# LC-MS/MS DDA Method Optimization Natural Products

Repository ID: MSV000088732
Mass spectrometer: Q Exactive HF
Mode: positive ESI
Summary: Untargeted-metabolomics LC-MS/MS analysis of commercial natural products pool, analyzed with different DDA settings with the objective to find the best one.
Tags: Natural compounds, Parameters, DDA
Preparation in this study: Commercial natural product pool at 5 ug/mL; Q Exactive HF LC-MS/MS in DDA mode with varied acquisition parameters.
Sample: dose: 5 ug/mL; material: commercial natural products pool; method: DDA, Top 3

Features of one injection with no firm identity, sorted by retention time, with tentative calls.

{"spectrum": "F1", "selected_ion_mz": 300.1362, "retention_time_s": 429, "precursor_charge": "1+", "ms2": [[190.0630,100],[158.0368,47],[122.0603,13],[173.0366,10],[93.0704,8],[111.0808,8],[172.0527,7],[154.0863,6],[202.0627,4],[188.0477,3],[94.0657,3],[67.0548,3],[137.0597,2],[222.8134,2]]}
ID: Small ions: 154.0863 C8H12NO2+, 122.0603 C7H8NO+, 111.0808 C7H11O+, 93.0704 C7H9+. Ranked ion formulas (unconfirmed): C14H23NO4P+ (84% of fragment height); C15H23ClNO3+ (87% of fragment height).

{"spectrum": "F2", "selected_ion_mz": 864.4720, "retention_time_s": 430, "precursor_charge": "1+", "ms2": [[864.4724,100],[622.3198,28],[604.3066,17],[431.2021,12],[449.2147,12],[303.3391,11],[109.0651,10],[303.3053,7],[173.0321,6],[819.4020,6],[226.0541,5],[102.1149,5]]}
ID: C43H71NNaO15+; most likely C43H71NO15 as [M+Na]+. No structure assigned.
Chance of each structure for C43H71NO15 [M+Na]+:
0.13 COC1C(OC(C)=O)CC(=O)OC(C)CC=CC=CC(O)C(C)CC(CC=O)C1OC1OC(C)C(OC2CC(C)(O)C(OC(=O)CCC(C)C)C(C)O2)C(N(C)C)C1O
0.10 CCCCCC(=O)OC1C(C)OC(OC2C(C)OC(OC3C(CC=O)CC(C)C(O)C=CC=CCC(C)OC(=O)CC(OC(C)=O)C3OC)C(O)C2N(C)C)CC1(C)O
0.06 COC1C(OC(C)=O)CC(=O)OC(C)CC=CC=CC(O)C(C)CC(CC=O)C1OC1OC(C)C(OC2CC(C)(OC)C(OC(=O)CC(C)C)C(C)O2)C(N(C)C)C1O
0.71 something else
Assigned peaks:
m/z 109.0651 C7H9O+
m/z 173.0321 C6H7NO5+•
m/z 303.3053 C22H39+
m/z 431.2021 C31H27O2+
m/z 449.2147 C22H34NaO8+
m/z 622.3198 C30H49NNaO11+
m/z 864.4724 precursor

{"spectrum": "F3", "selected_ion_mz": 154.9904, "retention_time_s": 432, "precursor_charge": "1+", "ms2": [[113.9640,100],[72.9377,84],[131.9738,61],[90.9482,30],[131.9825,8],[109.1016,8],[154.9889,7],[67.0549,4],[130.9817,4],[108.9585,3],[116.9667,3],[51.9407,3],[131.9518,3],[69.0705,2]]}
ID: Reads as inorganic or metal-containing ion.

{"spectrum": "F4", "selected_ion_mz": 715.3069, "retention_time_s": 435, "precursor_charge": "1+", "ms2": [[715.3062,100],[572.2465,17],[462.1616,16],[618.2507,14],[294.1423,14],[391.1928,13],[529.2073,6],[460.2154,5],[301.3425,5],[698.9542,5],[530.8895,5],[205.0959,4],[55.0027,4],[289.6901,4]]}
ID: C35H44N6NaO9+; most likely C35H44N6O9 as [M+Na]+. No structure assigned.
Chance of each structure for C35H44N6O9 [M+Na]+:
0.16 CC1NC(=O)C(C)N(C)C(=O)C2CCCN2C(=O)C(NC(=O)C(Cc2ccccc2)NC(=O)C=CC=CC=O)COC(=O)C2CCCN2C1=O (in silico)
0.84 something else
Assigned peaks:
m/z 294.1423 C12H21N3NaO4+
m/z 572.2465 C26H37N4NaO9+•
m/z 715.3062 precursor

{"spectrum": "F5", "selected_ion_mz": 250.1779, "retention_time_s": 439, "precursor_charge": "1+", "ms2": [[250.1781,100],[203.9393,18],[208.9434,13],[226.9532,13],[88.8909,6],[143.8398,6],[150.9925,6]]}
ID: Ion formula C13H25NNaO2+; adduct and structure open. Another ion of the same compound would help confirm this.

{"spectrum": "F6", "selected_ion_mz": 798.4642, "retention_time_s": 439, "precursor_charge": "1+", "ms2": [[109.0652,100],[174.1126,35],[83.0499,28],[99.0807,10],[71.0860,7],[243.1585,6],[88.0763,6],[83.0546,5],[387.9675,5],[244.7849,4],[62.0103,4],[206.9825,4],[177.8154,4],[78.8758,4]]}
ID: Tentatively CCC(=O)OC1CC(=O)OC(C)CC=CC=CC(O)C(C)CC(CC=O)C(OC2OC(C)C(OC3CC(C)(O)C(OC(=O)CC)C(C)O3)C(N(C)C)C2O)C1C or a related isomer (C41H67NO14, [M+H]+).
Assigned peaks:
m/z 71.0860 C5H11+
m/z 83.0499 C5H7O+
m/z 88.0763 C4H10NO+
m/z 99.0807 C6H11O+
m/z 109.0652 C7H9O+
m/z 174.1126 C8H16NO3+
m/z 243.1585 C13H23O4+

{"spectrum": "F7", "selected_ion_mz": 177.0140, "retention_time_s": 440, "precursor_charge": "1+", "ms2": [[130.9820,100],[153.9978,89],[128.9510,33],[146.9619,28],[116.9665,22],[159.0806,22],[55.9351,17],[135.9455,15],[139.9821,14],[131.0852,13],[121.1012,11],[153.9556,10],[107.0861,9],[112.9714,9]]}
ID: Reads as inorganic or metal-containing ion.

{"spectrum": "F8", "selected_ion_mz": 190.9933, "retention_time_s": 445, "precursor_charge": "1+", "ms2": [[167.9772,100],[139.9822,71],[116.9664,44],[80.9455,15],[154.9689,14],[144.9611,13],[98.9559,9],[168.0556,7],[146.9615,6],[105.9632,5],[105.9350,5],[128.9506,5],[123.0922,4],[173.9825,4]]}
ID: Reads as inorganic or metal-containing ion.

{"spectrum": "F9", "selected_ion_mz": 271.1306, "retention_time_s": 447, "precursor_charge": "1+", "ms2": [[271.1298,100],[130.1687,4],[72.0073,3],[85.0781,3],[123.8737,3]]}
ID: Ion formula C15H20NaO3+; adduct and structure open. Another ion of the same compound would help confirm this.

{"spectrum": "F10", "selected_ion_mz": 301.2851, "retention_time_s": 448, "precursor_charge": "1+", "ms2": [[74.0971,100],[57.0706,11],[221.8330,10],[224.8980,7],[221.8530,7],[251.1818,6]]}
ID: Ion formula probably C17H37N2O2+.
Assigned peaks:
m/z 57.0706 C4H9+
m/z 74.0971 C4H12N+

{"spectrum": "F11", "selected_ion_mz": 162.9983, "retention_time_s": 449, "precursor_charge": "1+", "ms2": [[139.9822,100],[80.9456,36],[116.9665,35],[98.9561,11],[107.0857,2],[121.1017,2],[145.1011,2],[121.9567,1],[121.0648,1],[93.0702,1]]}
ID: Reads as inorganic or metal-containing ion.

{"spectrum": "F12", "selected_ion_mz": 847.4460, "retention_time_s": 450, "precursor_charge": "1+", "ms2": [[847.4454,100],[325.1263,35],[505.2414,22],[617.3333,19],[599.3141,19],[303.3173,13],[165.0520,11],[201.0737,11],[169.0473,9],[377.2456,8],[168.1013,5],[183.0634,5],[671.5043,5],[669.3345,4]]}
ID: Tentatively CCC1C=C(C)C(O)CC=CC=C(COC2OC(C)C(O)C(O)C2OC)C(=O)OC(C(C)O)CC=C(C)C=C(C)C1OC1OC(C)(C)C(OC(=O)C(C)C)C(O)C1O or a related isomer (C43H68O15, [M+Na]+).
Chance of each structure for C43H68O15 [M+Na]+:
0.51 CCC1C=C(C)C(O)CC=CC=C(COC2OC(C)C(O)C(O)C2OC)C(=O)OC(C(C)O)CC=C(C)C=C(C)C1OC1OC(C)(C)C(OC(=O)C(C)C)C(O)C1O
0.49 something else
Assigned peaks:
m/z 165.0520 C7H10NaO3+
m/z 169.0473 C6H10NaO4+
m/z 183.0634 C7H12NaO4+
m/z 201.0737 C7H14NaO5+
m/z 325.1263 C14H22NaO7+
m/z 377.2456 C24H34NaO2+
m/z 505.2414 C25H38NaO9+
m/z 617.3333 C34H49O10+
m/z 847.4454 precursor

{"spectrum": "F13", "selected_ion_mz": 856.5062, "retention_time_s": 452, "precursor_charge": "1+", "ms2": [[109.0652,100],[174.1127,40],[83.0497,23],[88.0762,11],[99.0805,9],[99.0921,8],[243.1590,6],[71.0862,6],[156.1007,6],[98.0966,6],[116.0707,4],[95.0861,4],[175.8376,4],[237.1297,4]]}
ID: Tentatively CCCC(=O)OC1CC(=O)OC(C)CC=CC=CC(O)C(C)CC(CC=O)C(OC2OC(C)C(OC3CC(C)(O)C(OC(=O)CC(C)C)C(C)O3)C(N(C)C)C2O)C1OC or a related isomer (C44H73NO15, [M+H]+).
Assigned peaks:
m/z 71.0862 C5H11+
m/z 83.0497 C5H7O+
m/z 88.0762 C4H10NO+
m/z 95.0861 C7H11+
m/z 98.0966 C6H12N+
m/z 99.0805 C6H11O+
m/z 109.0652 C7H9O+
m/z 116.0707 C5H10NO2+
m/z 174.1127 C8H16NO3+
m/z 243.1590 C13H23O4+

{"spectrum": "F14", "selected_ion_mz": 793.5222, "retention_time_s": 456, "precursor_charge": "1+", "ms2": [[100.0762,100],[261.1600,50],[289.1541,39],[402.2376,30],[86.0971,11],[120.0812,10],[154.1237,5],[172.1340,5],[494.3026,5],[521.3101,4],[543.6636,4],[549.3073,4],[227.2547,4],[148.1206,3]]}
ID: Ion formula probably C44H69N6O7+.
Assigned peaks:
m/z 86.0971 C5H12N+
m/z 100.0762 C5H10NO+
m/z 120.0812 C8H10N+
m/z 154.1237 C9H16NO+
m/z 172.1340 C9H18NO2+
m/z 261.1600 C15H21N2O2+
m/z 494.3026 C29H40N3O4+
m/z 549.3073 C31H41N4O5+

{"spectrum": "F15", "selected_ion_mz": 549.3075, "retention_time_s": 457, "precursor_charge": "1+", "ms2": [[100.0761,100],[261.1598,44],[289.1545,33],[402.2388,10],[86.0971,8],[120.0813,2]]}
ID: Ion formula probably C31H41N4O5+.
Chance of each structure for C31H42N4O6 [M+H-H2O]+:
0.21 CC(C)CC(NC(=O)C(CCc1ccccc1)NC(=O)CN1CCOCC1)C(=O)NC(Cc1ccccc1)C(=O)O
0.79 something else
Assigned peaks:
m/z 86.0971 C5H12N+
m/z 100.0761 C5H10NO+
m/z 261.1598 C15H21N2O2+
m/z 289.1545 C16H21N2O3+
m/z 402.2388 C22H32N3O4+
